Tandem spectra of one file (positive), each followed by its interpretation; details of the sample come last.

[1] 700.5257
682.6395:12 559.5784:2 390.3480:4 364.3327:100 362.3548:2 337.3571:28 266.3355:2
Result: Best ion formula, uncertain: C39H75NO7P+. This scan alone may not settle the call. Estimated probability 0.90. tR 3338 s.

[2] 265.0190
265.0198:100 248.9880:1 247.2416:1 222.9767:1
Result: Reads as inorganic or metal-containing ion. This scan alone may not settle the call. Estimated probability 0.78. tR 3338 s.

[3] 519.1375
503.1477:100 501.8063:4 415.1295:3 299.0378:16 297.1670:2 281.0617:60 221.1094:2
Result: Reads as siloxane background ion. This scan alone may not settle the call. Estimated probability 0.93. tR 3342 s.

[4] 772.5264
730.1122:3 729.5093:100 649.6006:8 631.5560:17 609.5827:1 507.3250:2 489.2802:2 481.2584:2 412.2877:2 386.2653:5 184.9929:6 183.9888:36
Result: Best ion formula, uncertain: C43H76NNaO7P+. This scan alone may not settle the call. tR 3347 s.

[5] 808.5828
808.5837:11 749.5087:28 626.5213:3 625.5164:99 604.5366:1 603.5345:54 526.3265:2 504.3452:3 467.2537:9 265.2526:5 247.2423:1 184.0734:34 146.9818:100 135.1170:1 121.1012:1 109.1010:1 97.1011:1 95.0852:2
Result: A weak lead: PC 36:2, C44H84NO8P, [M+Na]+. This scan alone may not settle the call. Estimated probability 0.56. tR 3351 s.
Assigned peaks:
  808.5837 C44H84NNaO8P+ (precursor)
  749.5087 C41H75NaO8P+ loss of C3H9N
  467.2537 C23H41NaO6P+
  265.2526 C18H33O+
  146.9818 C2H5NaO4P+

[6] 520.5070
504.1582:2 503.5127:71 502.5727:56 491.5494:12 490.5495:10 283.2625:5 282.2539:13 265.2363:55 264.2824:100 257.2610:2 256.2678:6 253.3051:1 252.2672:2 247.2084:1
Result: Composition C34H66NO2+; not identified further. This scan alone may not settle the call. Much of the strong signal is not assigned to this ion. tR 3354 s.

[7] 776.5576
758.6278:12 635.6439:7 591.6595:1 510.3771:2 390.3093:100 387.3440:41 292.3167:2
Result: Best ion formula, uncertain: C45H79NO7P+. This scan alone may not settle the call. tR 3362 s.

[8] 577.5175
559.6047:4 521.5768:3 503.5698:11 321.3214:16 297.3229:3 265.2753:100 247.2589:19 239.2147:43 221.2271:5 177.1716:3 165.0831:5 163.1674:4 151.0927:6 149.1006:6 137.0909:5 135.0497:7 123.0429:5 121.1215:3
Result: Composition C37H69O4+; not identified further. This scan alone may not settle the call. Much of the strong signal is not assigned to this ion. tR 3363 s.

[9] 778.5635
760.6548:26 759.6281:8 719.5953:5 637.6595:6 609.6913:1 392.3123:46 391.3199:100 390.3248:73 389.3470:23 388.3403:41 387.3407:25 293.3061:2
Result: Best ion formula, uncertain: C45H79NO7P+. The selected precursor is its M+2 isotope peak. Estimated probability 0.80. tR 3369 s.

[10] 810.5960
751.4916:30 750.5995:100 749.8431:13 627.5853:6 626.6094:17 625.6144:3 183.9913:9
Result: Composition C46H85NO8P+; not identified further. This scan alone may not settle the call. tR 3373 s.

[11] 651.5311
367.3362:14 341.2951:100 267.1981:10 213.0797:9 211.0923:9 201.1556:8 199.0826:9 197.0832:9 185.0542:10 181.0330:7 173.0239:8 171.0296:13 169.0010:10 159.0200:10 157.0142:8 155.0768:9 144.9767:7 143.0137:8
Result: Composition C43H71O4+; not identified further. This scan alone may not settle the call. Much of the strong signal is not assigned to this ion. tR 3379 s.

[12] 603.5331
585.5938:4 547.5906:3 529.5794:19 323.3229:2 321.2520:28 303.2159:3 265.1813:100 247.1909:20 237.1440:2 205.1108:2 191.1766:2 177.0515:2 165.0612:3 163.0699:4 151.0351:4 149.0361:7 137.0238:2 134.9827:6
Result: Best ion formula, uncertain: C39H71O4+. tR 3383 s.

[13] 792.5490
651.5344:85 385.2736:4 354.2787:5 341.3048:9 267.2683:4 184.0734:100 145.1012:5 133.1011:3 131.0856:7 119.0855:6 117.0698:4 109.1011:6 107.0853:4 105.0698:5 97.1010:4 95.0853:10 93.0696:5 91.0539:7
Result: Best ion formula, uncertain: C45H79NO8P+. This scan alone may not settle the call. Estimated probability 0.50. tR 3387 s.
Assigned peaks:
  651.5344 C43H71O4+ loss of C2H8NO4P
  354.2787 C24H36NO+
  341.3048 C21H41O3+
  267.2683 C18H35O+
  184.0734 C5H15NO4P+
  145.1012 C11H13+
  131.0856 C10H11+
  119.0855 C9H11+
  117.0698 C9H9+
  109.1011 C8H13+
  105.0698 C8H9+
  97.1010 C7H13+
  95.0853 C7H11+
  93.0696 C7H9+
  91.0539 C7H7+

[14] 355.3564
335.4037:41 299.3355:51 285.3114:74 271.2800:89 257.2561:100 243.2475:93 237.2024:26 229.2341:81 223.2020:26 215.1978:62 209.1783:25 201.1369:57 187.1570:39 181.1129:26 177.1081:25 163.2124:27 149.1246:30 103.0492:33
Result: Composition C23H47O2+; not identified further. This scan alone may not settle the call. Much of the strong signal is not assigned to this ion. tR 3390 s.

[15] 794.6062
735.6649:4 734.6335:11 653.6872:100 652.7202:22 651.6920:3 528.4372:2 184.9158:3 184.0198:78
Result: Best ion formula, uncertain: C46H85NO7P+. This scan alone may not settle the call. Much of the strong signal is not assigned to this ion. tR 3392 s.

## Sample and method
Sample origin: Homo sapiens
Instrument: LTQ Orbitrap Velos
Material: Calu-3 2B4 cells
Treatment: MERS-CoV delta16 mutant infection
Time: 18 hours
Method: lipidomics, positive mode
Dataset: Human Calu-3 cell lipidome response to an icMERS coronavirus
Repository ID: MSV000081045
